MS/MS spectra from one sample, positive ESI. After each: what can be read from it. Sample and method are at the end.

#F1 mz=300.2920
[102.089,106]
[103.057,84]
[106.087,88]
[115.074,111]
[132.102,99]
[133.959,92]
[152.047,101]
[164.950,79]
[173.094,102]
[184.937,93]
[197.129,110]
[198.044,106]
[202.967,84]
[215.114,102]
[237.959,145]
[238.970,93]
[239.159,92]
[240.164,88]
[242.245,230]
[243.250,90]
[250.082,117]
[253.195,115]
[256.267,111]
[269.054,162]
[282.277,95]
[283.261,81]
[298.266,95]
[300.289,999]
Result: Ion formula probably C18H38NO2+. tR 7.5 min.

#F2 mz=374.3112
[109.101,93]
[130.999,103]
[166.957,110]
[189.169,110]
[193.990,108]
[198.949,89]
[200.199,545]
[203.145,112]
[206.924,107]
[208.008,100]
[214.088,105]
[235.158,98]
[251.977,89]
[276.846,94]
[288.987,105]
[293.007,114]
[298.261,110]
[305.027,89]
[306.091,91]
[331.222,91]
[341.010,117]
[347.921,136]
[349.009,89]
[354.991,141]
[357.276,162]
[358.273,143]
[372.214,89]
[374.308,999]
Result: Ranked ion formulas (unconfirmed): C24H40NO2+ 0.09. tR 8.3 min.

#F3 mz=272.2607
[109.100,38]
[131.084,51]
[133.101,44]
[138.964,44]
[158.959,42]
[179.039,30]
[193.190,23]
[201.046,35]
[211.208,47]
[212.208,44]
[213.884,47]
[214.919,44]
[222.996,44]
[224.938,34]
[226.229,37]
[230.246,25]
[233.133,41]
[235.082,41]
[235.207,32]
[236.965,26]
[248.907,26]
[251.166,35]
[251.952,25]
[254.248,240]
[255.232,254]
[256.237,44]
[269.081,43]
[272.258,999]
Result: C16H34NO2+; most likely C16H33NO2 as [M+H]+. No structure assigned. tR 9.4 min.

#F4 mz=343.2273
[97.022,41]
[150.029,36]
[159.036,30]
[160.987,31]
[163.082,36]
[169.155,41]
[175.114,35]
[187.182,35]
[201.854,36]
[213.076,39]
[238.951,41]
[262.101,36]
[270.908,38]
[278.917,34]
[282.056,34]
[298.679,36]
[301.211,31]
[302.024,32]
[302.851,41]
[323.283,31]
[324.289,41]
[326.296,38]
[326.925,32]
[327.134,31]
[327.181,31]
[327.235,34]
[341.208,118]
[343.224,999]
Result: Ion formula probably C20H32NaO3+. This ion alone may not settle the call. tR 8.9 min.

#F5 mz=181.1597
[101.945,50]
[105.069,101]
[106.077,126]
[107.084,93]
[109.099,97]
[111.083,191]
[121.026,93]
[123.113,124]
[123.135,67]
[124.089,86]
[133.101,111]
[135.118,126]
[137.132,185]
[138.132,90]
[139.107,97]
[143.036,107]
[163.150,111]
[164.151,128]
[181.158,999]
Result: C12H21O+; most likely C12H20O as [M+H]+. No structure assigned. tR 8.0 min.

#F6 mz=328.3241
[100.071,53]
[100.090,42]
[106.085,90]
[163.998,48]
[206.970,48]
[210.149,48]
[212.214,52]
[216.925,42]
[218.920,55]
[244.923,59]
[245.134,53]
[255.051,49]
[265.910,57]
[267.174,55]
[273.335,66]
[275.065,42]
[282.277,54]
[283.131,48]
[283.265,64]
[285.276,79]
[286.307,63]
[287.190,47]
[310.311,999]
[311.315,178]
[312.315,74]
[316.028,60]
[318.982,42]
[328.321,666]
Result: Ion formula probably C20H42NO2+. tR 9.3 min.
Candidates for C20H41NO2 [M+H]+, with the chance of each: N,N-Dimethylsphingosine, CCCCCCCCCCCCCC=CC(O)C(CO)N(C)C (0.07); 6-(tetradecylamino)hexanoic acid, CCCCCCCCCCCCCCNCCCCCC(=O)O (0.04); not listed (0.89)
Peaks: 328.321 = C20H42NO2+ precursor; 310.311 = C20H40NO+ (loss of H2O); 286.307 = C18H40NO+ (loss of C2H2O); 285.276 = C18H37O2+ (loss of C2H5N); 283.265 = C18H35O2+ (loss of C2H7N); 282.277 = C18H36NO+ (loss of C2H6O); 106.085 = C4H12NO2+

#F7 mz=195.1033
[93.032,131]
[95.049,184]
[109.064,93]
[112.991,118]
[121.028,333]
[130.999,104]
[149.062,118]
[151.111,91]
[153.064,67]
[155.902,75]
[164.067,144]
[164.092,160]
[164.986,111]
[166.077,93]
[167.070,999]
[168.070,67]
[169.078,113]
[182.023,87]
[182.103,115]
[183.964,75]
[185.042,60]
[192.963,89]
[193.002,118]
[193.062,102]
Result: C11H15O3+; most likely C11H14O3 as [M+H]+. No structure assigned. tR 7.9 min.
Peaks: 167.070 = C9H11O3+ (loss of C2H4); 151.111 = C10H15O+ (loss of CO2); 121.028 = C7H5O2+ (loss of C4H10O); 109.064 = C7H9O+ (loss of C4H6O2); 95.049 = C6H7O+; 93.032 = C6H5O+

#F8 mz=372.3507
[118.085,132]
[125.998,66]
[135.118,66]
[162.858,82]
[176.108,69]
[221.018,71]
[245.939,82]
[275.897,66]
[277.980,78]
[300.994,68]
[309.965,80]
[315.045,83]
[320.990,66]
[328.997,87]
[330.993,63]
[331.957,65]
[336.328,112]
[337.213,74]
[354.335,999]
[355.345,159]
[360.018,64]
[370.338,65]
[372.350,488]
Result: Ion formula probably C22H46NO3+. tR 7.5 min.
Peaks: 372.350 = C22H46NO3+ precursor; 354.335 = C22H44NO2+ (loss of H2O); 336.328 = C22H42NO+ (loss of 2 H2O); 135.118 = C10H15+; 118.085 = C5H12NO2+

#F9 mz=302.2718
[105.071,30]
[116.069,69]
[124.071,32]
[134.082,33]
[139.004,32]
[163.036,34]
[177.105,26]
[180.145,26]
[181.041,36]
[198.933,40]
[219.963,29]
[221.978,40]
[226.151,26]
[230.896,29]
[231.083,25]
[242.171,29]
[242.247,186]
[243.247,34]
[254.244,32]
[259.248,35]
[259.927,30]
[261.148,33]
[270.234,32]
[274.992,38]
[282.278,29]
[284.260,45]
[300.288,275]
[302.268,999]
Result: Precursor loses H2O to 284.260, C2H4O2 to 242.247. tR 7.6 min.

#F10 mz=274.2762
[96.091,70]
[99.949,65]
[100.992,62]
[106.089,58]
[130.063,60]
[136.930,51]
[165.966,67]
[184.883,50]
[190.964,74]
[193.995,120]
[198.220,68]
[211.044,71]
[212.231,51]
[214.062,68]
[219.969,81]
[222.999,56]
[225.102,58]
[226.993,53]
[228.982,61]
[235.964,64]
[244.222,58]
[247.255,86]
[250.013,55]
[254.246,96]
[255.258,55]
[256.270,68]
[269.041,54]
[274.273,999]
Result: Ion formula probably C16H36NO2+. A better scan would help confirm this. tR 7.5 min.

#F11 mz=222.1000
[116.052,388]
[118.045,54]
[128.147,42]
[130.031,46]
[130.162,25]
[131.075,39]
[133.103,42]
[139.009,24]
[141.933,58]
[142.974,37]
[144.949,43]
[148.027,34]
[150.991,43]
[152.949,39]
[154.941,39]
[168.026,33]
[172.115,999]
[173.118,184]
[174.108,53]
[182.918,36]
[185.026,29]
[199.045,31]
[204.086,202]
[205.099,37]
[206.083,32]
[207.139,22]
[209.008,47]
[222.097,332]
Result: Ion formula probably C9H20NOS2+. tR 8.9 min.
Peaks: 222.097 = C9H20NOS2+ precursor; 204.086 = C9H18NS2+ (loss of H2O); 172.115 = C9H18NS+ (loss of H2OS); 133.103 = C7H17S+ (loss of C2H3NOS); 130.031 = C5H8NOS+ (loss of C4H12S); 116.052 = C5H10NS+

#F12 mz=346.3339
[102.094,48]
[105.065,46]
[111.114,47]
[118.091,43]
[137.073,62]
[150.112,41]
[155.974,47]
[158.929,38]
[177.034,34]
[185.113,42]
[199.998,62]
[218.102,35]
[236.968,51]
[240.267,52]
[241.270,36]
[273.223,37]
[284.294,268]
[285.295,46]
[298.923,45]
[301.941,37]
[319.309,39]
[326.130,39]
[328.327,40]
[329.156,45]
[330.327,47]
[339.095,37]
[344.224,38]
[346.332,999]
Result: Ion formula probably C20H44NO3+. tR 8.1 min.

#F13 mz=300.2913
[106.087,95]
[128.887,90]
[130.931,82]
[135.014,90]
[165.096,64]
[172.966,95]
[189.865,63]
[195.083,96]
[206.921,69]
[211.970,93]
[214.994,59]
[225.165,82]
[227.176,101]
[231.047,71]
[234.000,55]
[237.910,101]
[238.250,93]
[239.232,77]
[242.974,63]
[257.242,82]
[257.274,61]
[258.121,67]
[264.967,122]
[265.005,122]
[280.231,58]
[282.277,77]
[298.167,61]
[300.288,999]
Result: Ion formula probably C18H38NO2+. tR 7.4 min.

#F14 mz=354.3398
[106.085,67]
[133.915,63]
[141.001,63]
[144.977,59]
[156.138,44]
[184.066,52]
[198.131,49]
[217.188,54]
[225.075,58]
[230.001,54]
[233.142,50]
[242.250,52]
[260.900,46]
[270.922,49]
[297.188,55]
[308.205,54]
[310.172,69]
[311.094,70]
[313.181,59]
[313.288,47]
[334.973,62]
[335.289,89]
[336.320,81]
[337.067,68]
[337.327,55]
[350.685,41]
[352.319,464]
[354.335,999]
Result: Ion formula probably C22H44NO2+. A better scan would help confirm this. tR 9.0 min.

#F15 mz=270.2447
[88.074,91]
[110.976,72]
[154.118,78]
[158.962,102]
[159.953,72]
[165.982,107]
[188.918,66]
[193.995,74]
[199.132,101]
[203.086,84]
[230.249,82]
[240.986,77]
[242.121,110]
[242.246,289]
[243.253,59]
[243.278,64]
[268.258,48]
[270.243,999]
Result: Ion formula probably C16H32NO2+. tR 8.7 min.

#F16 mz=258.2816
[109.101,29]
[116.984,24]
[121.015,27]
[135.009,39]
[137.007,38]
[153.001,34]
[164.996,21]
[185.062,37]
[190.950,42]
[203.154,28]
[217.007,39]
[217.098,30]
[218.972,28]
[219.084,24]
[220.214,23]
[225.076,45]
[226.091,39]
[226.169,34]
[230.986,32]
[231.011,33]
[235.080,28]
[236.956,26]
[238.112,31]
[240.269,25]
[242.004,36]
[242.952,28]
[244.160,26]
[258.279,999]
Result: Ion formula probably C16H36NO+. A better scan would help confirm this. tR 9.3 min.

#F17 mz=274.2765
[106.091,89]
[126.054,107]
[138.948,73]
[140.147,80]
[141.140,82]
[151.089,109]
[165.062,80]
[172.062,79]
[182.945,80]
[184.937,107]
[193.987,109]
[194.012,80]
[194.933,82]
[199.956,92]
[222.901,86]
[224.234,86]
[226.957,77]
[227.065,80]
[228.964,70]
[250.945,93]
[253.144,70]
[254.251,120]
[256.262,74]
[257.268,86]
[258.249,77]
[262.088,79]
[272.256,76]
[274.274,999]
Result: Ion formula probably C16H36NO2+. A better scan would help confirm this. tR 7.5 min.

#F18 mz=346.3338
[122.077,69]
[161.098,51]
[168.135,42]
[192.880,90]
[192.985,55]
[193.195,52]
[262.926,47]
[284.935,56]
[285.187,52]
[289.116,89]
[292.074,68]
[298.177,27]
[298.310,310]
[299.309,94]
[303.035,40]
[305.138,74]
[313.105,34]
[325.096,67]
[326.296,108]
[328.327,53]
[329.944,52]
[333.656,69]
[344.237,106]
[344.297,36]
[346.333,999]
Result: Ion formula probably C20H44NO3+. tR 9.1 min.

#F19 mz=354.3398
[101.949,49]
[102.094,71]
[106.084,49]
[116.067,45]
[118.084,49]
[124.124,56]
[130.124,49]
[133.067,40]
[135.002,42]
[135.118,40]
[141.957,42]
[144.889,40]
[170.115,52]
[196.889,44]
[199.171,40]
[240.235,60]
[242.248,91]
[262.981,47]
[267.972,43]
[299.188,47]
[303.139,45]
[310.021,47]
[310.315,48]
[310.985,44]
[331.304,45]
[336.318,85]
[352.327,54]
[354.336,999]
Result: Ion formula probably C22H44NO2+. A better scan would help confirm this. tR 8.9 min.

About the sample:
Source: Veillonella oral taxon 158
MS platform: maXis
Material: biofilm extract
Project: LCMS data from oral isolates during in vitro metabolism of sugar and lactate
Keywords: oral bacteria
Accession: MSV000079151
